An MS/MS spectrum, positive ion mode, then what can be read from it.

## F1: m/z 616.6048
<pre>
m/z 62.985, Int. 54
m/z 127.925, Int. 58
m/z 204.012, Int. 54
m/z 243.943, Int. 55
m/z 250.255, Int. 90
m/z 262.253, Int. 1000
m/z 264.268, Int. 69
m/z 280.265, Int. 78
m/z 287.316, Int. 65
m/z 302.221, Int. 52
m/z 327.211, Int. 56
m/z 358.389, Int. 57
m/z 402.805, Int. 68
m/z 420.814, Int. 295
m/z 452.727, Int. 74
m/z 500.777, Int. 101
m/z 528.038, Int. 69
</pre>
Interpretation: Ion C41H78NO2+, likely [M+H-H2O]+ of C41H79NO3; structure open. Estimated probability 0.81.
Peak formulas, by exact mass: 280.265 C18H34NO+; 264.268 C18H34N+; 262.253 C18H32N+

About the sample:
Organism or sample type: Homo sapiens
Instrument: Thermo Q Exactive Orbitrap
Material: prostate cancer cells
Strain: 22Rv1
Genotype: THEM6 knockout 1 (CRISPR)
Extract: butanol-methanol 1:1
Sample: condition: 22rv1_T6_KO1; chromatography: Reversed phase; Acquity CSH C18 (100 x 2.1mm, 1.7um)
Dataset: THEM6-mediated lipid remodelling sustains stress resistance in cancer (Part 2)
